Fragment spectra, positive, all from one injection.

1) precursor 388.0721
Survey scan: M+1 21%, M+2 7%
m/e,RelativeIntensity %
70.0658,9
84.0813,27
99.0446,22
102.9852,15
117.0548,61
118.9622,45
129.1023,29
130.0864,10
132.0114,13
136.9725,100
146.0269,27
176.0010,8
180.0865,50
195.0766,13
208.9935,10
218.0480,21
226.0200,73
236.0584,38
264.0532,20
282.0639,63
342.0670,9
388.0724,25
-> Precursor loses C6H10O5 to 226.0200. By mass alone: 117.0548 C5H9O3+, 99.0446 C5H7O2+, 84.0813 C5H10N+, 70.0658 C4H8N+. Formula candidates: C12H22NO9S2+ (92% of fragment height). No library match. It comes off at 674 s. Energy setting: 30.

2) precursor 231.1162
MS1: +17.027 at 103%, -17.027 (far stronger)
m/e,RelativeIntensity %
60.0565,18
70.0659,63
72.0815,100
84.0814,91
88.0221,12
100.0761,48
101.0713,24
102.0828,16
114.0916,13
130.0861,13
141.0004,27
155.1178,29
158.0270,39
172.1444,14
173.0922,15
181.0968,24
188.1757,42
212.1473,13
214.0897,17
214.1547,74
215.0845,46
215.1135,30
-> Best ion formula, uncertain: C10H19N2O2S+. Estimated probability 0.69. It comes off at 674 s. Energy setting: 30.
Peaks:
- 70.0659 C4H8N+
- 72.0815 C4H10N+
- 84.0814 C5H10N+
- 88.0221 C3H6NS+
- 100.0761 C5H10NO+
- 101.0713 C4H9N2O+
- 114.0916 C6H12NO+
- 130.0861 C6H12NO2+
- 155.1178 C8H15N2O+ (C2H4OS lost)
- 158.0270 C6H8NO2S+ (C4H11N lost)
- 181.0968 C9H13N2O2+ (CH6S lost)
- 214.0897 C10H16NO2S+ (NH3 lost)
- 215.0845 C9H15N2O2S+ (CH4 lost)

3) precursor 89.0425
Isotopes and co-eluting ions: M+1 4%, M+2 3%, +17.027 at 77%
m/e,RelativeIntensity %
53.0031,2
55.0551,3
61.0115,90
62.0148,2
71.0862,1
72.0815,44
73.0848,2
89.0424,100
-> Best ion formula, uncertain: C4H9S+. This spectrum alone may not be enough to confirm it. Estimated probability 0.81. It comes off at 676 s. Energy setting: 30.
Peaks:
- 61.0115 C2H5S+ (C2H4 lost)
- 89.0424 precursor

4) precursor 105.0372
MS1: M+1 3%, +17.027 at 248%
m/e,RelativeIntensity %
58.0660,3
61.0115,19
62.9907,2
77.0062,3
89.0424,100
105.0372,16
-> Best ion formula, uncertain: C4H9OS+. It comes off at 676 s. Energy setting: 30.

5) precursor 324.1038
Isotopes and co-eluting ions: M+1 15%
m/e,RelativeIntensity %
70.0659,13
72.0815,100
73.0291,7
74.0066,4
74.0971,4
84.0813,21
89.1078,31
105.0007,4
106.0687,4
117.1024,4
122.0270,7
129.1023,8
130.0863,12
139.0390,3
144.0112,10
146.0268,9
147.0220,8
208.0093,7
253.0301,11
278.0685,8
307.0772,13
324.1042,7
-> Precursor loses NH3 to 307.0772. Formula candidates: C11H22N3O4S2+ (96% of fragment height). Top candidate: [M+H]+ of C11H21N3O4S2. Under C11H22N3O4S2+: fragments: 307.0772 C11H19N2O4S2+, 253.0301 C7H13N2O4S2+, 208.0093 C6H10NO3S2+, 147.0220 C4H7N2O2S+, 146.0268 C5H8NO2S+, 144.0112 C5H6NO2S+, 130.0863 C6H12NO2+, 129.1023 C6H13N2O+, 122.0270 C3H8NO2S+, 117.1024 C5H13N2O+, 89.1078 C4H13N2+, 84.0813 C5H10N+, 73.0291 C3H5O2+, 72.0815 C4H10N+, 70.0659 C4H8N+. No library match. It comes off at 677 s. Energy setting: 30.

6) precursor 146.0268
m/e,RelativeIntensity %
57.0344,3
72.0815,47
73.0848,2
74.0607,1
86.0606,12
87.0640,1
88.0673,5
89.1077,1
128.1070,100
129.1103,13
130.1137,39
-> Best ion formula, uncertain: C5H8NO2S+. Possibly formed in the source. Much of the strong signal is not assigned to this ion. The spectrum may be mixed. It comes off at 678 s. Energy setting: 30.

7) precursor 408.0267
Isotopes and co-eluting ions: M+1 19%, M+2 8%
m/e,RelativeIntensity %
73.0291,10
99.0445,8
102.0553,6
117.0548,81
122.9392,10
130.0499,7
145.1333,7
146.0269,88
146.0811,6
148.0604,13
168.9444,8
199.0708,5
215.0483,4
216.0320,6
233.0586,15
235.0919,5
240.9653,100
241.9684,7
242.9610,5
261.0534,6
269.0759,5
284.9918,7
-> By mass alone: 146.0811 C6H12NO3+, 130.0499 C5H8NO3+, 117.0548 C5H9O3+, 102.0553 C4H8NO2+, 99.0445 C5H7O2+, 73.0291 C3H5O2+. No confident formula. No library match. It comes off at 678 s. Energy setting: 30.

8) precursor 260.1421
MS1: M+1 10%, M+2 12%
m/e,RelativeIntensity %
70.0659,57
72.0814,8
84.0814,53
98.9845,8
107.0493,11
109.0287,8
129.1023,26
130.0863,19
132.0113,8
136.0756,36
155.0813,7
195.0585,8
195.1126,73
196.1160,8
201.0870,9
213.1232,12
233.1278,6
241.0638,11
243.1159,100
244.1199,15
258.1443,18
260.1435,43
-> Best ion formula, uncertain: C11H20N3O4+. The selected precursor is its M+2 isotope peak. Estimated probability 0.80. It comes off at 678 s. Energy setting: 30.

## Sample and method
Organism: Mus musculus gut microbiota
Mass spectrometer: Thermo Q Exactive Orbitrap
Time: 24 h
Treatment: 13C-cellulose
Dose: 4 g/L
Material: culture medium of fecal microbiota
Method: HILIC positive mode
This injection: matrix: Media
Dataset: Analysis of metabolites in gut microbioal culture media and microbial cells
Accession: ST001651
